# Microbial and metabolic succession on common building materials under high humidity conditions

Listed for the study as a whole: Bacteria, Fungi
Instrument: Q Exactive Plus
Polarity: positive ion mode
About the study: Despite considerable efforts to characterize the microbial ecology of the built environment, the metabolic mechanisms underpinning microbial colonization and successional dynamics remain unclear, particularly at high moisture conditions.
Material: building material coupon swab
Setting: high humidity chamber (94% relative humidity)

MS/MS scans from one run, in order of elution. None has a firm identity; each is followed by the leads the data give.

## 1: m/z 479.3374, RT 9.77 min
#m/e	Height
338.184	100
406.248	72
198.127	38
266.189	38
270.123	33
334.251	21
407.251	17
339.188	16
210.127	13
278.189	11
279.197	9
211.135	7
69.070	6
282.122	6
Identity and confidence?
C29H43N4O2+; most likely C29H39N3O2 as [M+NH4]+. No structure assigned. (p = 0.94).
Structure candidates for C29H39N3O2 [M+NH4]+, most likely first: echinulin, C=CC(C)(C)c1[nH]c2c(CC=C(C)C)cc(CC=C(C)C)cc2c1CC1N=C(O)C(C)N=C1O, p=16% | something else, p=84%
Peak assignments: 406.248 C25H32N3O2+ (C4H11N lost) | 278.189 C20H24N+ | 270.123 C15H16N3O2+ | 266.189 C19H24N+ | 210.127 C15H16N+ | 198.127 C14H16N+ | 69.070 C5H9+

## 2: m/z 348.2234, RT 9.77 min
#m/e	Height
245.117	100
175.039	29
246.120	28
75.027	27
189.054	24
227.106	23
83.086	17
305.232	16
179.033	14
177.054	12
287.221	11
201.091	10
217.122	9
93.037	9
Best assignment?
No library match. Formula: undetermined. By mass alone: 83.086 C6H11+.

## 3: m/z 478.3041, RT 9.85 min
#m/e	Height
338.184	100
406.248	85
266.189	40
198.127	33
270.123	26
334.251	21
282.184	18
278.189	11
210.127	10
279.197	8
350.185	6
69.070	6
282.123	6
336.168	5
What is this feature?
Ion formula C29H40N3O3+; adduct and structure open. (p = 1.00).
Peak assignments: 406.248 C25H32N3O2+ (C4H8O lost) | 350.185 C21H24N3O2+ | 334.251 C21H34O3+• | 282.184 C19H24NO+ | 282.123 C16H16N3O2+ | 278.189 C20H24N+ | 270.123 C15H16N3O2+ | 266.189 C19H24N+ | 210.127 C15H16N+ | 198.127 C14H16N+ | 69.070 C5H9+

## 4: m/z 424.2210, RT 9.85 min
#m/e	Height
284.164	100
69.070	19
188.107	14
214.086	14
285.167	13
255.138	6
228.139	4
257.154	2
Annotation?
C24H30N3O4+; most likely C24H29N3O4 as [M+H]+. No structure assigned. (p = 0.84).
Peak assignments: 284.164 C18H22NO2+ | 255.138 C17H19O2+ | 214.086 C13H12NO2+ | 188.107 C12H14NO+ | 69.070 C5H9+

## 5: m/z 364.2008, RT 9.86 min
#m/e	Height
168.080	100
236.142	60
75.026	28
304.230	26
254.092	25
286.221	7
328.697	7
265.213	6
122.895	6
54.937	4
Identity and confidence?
Tentative composition C22H26N3O2+. (p = 0.86).
Peak assignments: 254.092 C14H12N3O2+ | 236.142 C17H18N+ | 168.080 C12H10N+

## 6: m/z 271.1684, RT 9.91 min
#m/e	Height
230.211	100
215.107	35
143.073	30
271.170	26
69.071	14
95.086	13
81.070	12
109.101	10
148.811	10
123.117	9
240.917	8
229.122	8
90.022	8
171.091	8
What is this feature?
Tentative composition C18H23O2+. Possibly formed in the source.

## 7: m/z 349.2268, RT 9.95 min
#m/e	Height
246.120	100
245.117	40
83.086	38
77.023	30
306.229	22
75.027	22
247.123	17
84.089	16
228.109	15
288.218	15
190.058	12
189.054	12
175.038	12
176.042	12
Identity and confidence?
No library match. Formula: undetermined. By mass alone: 83.086 C6H11+, 77.023 C2H5O3+.

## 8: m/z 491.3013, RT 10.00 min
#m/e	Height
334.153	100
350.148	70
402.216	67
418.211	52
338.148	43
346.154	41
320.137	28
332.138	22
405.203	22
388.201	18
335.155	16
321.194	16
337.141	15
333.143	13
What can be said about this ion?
C29H39N4O3+; most likely C29H35N3O3 as [M+NH4]+. No structure assigned.

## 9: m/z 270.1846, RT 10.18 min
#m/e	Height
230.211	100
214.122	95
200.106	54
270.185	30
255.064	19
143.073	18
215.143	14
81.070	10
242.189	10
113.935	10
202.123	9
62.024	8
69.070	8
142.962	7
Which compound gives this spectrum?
Tentative composition C18H24NO+. (p = 0.67).
Structure candidates for C18H23NO [M+H]+, most likely first: 5-tert-butyl-2-cyclopentyl-1H-indole-3-carbaldehyde, CC(C)(C)c1ccc2[nH]c(C3CCCC3)c(C=O)c2c1, p=25% | something else, p=75%
Peak assignments: 270.185 C18H24NO+ precursor | 242.189 C17H24N+ (CO lost) | 215.143 C15H19O+ (C3H5N lost) | 214.122 C14H16NO+ (C4H8 lost) | 202.123 C13H16NO+ (C5H8 lost) | 200.106 C13H14NO+ (C5H10 lost) | 143.073 C10H9N+• | 81.070 C6H9+ | 69.070 C5H9+

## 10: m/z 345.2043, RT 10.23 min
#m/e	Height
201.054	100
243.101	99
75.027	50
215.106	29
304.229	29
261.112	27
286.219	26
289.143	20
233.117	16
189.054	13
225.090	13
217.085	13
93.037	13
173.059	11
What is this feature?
C21H29O4+; most likely C21H28O4 as [M+H]+. No structure assigned. (p = 0.82).
Peak assignments: 289.143 C17H21O4+ (C4H8 lost) | 261.112 C15H17O4+ (C6H12 lost) | 243.101 C15H15O3+ | 233.117 C14H17O3+ | 217.085 C13H13O3+ | 215.106 C14H15O2+ | 201.054 C12H9O3+ | 189.054 C11H9O3+ | 173.059 C11H9O2+

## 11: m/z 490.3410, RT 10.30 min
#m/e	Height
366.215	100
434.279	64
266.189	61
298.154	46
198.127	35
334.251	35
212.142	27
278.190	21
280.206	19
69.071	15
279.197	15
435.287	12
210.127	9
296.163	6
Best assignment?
C31H44N3O2+; most likely C31H43N3O2 as [M+H]+. No structure assigned. (p = 0.83).
Structure candidates for C31H43N3O2 [M+H]+, most likely first: Cristatumin F, C=CC(C)(C)c1[nH]c2c(CC=C(C)C)cc(CC=C(C)C)cc2c1CC1NC(=O)C(C(C)C)NC1=O, p=43% | something else, p=57%
Peak assignments: 435.287 C27H37N3O2+• | 434.279 C27H36N3O2+ (C4H8 lost) | 334.251 C24H32N+ | 280.206 C20H26N+ | 279.197 C20H25N+• | 278.190 C20H24N+ | 266.189 C19H24N+ | 210.127 C15H16N+ | 198.127 C14H16N+ | 69.071 C5H9+

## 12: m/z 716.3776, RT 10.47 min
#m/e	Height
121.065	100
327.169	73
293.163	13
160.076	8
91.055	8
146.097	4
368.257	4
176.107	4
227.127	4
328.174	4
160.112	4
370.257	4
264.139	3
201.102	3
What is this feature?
Tentative composition C43H50N5O5+. (p = 0.51).
Peak assignments: 160.076 C10H10NO+ | 146.097 C10H12N+ | 121.065 C8H9O+ | 91.055 C7H7+

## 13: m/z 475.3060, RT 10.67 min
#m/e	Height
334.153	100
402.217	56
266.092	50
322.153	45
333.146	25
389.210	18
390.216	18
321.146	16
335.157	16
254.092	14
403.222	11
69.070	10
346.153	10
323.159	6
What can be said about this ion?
C29H39N4O2+; most likely C29H35N3O2 as [M+NH4]+. No structure assigned. Class: Indoles and derivatives. (p = 0.98).
Peak assignments: 402.217 C25H28N3O2+ (C4H11N lost) | 390.216 C24H28N3O2+ (C5H11N lost) | 389.210 C24H27N3O2+• | 346.153 C21H20N3O2+ | 333.146 C20H19N3O2+• | 322.153 C19H20N3O2+ | 321.146 C19H19N3O2+• | 266.092 C15H12N3O2+ | 254.092 C14H12N3O2+ | 69.070 C5H9+

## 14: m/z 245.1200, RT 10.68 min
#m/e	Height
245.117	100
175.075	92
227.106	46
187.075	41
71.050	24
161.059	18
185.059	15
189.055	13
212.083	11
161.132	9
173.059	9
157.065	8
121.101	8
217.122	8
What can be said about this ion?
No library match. Formula: undetermined. By mass alone: 121.101 C9H13+, 71.050 C4H7O+.

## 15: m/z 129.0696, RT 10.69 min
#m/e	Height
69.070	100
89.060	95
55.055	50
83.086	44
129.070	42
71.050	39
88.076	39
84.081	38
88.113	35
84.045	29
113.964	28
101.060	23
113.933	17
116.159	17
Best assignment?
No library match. Formula: undetermined. By mass alone: 55.055 C4H7+.

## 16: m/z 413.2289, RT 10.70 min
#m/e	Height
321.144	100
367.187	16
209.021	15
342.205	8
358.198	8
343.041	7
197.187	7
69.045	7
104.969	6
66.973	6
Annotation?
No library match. Formula: undetermined. Neutral losses: C2H6O to 367.187. By mass alone: 69.045 C3H5N2+.

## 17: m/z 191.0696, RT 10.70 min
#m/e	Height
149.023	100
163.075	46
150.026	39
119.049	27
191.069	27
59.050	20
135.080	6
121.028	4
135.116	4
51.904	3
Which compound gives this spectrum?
Tentative composition C11H11O3+. (p = 0.64).
Peak assignments: 191.069 C11H11O3+ precursor | 163.075 C10H11O2+ (CO lost) | 149.023 C8H5O3+ (C3H6 lost) | 135.080 C9H11O+ (C2O2 lost) | 121.028 C7H5O2+ (C4H6O lost) | 119.049 C8H7O+ (C3H4O2 lost) | 59.050 C3H7O+

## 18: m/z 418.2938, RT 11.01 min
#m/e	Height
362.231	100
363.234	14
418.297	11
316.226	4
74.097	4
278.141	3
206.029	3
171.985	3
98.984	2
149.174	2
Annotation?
Tentative composition C25H40NO4+. (p = 0.72).
Structure candidates for C25H39NO4 [M+H]+, most likely first: 3-butoxy-4,7-dihexoxy-1H-quinolin-2-one, CCCCCCOc1ccc2c(OCCCCCC)c(OCCCC)c(=O)[nH]c2c1, p=13% | 4-butoxy-3,7-dihexoxy-1H-quinolin-2-one, CCCCCCOc1ccc2c(OCCCC)c(OCCCCCC)c(=O)[nH]c2c1, p=3% | something else, p=84%
Peak assignments: 418.297 C25H40NO4+ precursor | 362.231 C21H32NO4+ (C4H8 lost) | 316.226 C20H30NO2+

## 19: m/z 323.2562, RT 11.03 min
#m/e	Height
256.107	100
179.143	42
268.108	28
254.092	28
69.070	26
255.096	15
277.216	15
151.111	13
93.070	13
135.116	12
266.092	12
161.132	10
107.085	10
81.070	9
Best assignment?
Tentative composition C20H35O3+. Much of the strong signal is not assigned to this ion.

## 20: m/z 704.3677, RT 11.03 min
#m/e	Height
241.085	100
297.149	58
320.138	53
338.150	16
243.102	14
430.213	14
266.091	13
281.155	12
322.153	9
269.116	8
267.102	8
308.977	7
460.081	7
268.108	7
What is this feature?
Tentative composition C43H50N3O6+. (p = 0.79).
Peak assignments: 430.213 C26H28N3O3+ | 338.150 C19H20N3O3+ | 320.138 C19H18N3O2+ | 297.149 C19H21O3+ | 268.108 C15H14N3O2+ | 267.102 C17H15O3+ | 266.091 C15H12N3O2+ | 243.102 C15H15O3+ | 241.085 C15H13O3+

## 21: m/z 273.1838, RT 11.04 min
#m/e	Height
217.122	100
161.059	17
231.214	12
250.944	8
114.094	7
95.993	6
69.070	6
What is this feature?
C18H25O2+; most likely C18H24O2 as [M+H]+. No structure assigned. (p = 0.81).
Structure candidates for C18H24O2 [M+H]+, most likely first: 3,5-diprenyl-4-hydroxyacetophenone, CC(=O)c1cc(CC=C(C)C)c(O)c(CC=C(C)C)c1, p=12% | something else, p=88%
Peak assignments: 217.122 C14H17O2+ (C4H8 lost) | 161.059 C10H9O2+ | 69.070 C5H9+

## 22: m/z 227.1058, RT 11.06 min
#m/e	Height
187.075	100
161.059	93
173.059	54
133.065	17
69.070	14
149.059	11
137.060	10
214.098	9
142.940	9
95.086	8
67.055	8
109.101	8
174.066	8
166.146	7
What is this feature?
Tentative composition C15H15O2+. (p = 0.84).
Peak assignments: 187.075 C12H11O2+ (C3H4 lost) | 161.059 C10H9O2+ (C5H6 lost) | 149.059 C9H9O2+ (C6H6 lost) | 137.060 C8H9O2+ (C7H6 lost) | 133.065 C9H9O+ (C6H6O lost) | 95.086 C7H11+ | 69.070 C5H9+ | 67.055 C5H7+

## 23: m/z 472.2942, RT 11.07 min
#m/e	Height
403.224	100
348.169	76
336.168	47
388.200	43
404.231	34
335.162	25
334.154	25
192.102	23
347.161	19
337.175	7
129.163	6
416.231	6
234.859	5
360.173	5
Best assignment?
C30H38N3O2+; most likely C30H37N3O2 as [M+H]+. No structure assigned. (p = 0.90).
Peak assignments: 403.224 C25H29N3O2+• | 388.200 C24H26N3O2+ (C6H12 lost) | 348.169 C21H22N3O2+ | 335.162 C20H21N3O2+• | 334.154 C20H20N3O2+ | 192.102 C11H14NO2+

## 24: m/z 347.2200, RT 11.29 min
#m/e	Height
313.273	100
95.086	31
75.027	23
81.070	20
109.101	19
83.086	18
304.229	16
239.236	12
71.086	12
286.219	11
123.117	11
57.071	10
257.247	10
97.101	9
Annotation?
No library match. Formula: undetermined. By mass alone: 123.117 C9H15+, 109.101 C8H13+, 97.101 C7H13+, 95.086 C7H11+, 83.086 C6H11+, 81.070 C6H9+, 71.086 C5H11+, 57.071 C4H9+.

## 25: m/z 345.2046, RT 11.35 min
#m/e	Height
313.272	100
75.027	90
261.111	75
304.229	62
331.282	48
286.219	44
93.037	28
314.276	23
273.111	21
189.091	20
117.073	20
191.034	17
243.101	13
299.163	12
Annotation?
C21H29O4+; most likely C21H28O4 as [M+H]+. No structure assigned. Much of the strong signal is not assigned to this ion.

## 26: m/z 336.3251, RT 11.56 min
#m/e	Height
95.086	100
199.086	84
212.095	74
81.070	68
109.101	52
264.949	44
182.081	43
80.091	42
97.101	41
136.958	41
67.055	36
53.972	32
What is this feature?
Tentative composition C22H42NO+. Much of the strong signal is not assigned to this ion.

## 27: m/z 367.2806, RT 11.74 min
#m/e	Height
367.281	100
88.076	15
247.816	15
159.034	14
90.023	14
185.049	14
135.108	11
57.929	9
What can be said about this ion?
Ion formula C20H40NaO4+; adduct and structure open. Another ion of the same compound would help confirm this.

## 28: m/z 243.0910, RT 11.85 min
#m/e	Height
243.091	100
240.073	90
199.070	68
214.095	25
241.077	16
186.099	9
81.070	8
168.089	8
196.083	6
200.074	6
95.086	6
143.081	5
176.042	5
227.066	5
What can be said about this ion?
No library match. Formula: undetermined. By mass alone: 143.081 C6H11N2O2+, 95.086 C7H11+, 81.070 C6H9+.

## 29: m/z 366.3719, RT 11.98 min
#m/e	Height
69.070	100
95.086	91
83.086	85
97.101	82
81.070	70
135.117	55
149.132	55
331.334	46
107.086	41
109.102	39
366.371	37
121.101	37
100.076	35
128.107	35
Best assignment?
C24H48NO+; most likely C24H47NO as [M+H]+. No structure assigned. (p = 0.95).
Peak assignments: 366.371 C24H48NO+ precursor | 149.132 C11H17+ | 135.117 C10H15+ | 128.107 C7H14NO+ | 121.101 C9H13+ | 109.102 C8H13+ | 107.086 C8H11+ | 100.076 C5H10NO+ | 97.101 C7H13+ | 95.086 C7H11+ | 83.086 C6H11+ | 81.070 C6H9+ | 69.070 C5H9+

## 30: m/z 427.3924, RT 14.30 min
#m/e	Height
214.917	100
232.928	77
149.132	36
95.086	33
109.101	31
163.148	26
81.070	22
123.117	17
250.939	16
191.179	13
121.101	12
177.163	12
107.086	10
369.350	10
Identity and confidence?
C30H51O+; most likely C30H50O as [M+H]+. No structure assigned. (p = 0.85).
Structure candidates for C30H50O [M+H]+, most likely first: 3-Epilupeol, C=C(C)C1CCC2(C)CCC3(C)C(CCC4C5(C)CCC(O)C(C)(C)C5CCC43C)C12, p=17% | Friedelin, CC1C(=O)CCC2C1(C)CCC1C2(C)CCC2(C)C3CC(C)(C)CCC3(C)CCC12C, p=15% | hopenol B, C=C(C)C1CCC2(C)C1CCC1(C)C2CCC2C3(C)CCC(O)C(C)(C)C3CCC21C, p=9% | beta-amyrin, CC1(C)CCC2(C)CCC3(C)C(=CCC4C5(C)CCC(O)C(C)(C)C5CCC43C)C2C1, p=6% | something else, p=53%
Peak assignments: 191.179 C14H23+ | 177.163 C13H21+ | 163.148 C12H19+ | 149.132 C11H17+ | 123.117 C9H15+ | 121.101 C9H13+ | 109.101 C8H13+ | 107.086 C8H11+ | 95.086 C7H11+ | 81.070 C6H9+

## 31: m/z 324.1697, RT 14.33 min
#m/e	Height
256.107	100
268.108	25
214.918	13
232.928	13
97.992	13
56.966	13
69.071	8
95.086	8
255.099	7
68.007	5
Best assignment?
Likely neoechinulin A, C=CC(C)(C)c1[nH]c2ccccc2c1C=C1NC(=O)C(C)NC1=O (C19H21N3O2, [M+H]+). Class: Carboxylic acids and derivatives. (p = 0.86).
Structure candidates for C19H21N3O2 [M+H]+, most likely first: neoechinulin A, C=CC(C)(C)c1[nH]c2ccccc2c1C=C1NC(=O)C(C)NC1=O, p=86% | something else, p=14%
Peak assignments: 268.108 C15H14N3O2+ (C4H8 lost) | 256.107 C14H14N3O2+ (C5H8 lost) | 95.086 C7H11+ | 69.071 C5H9+
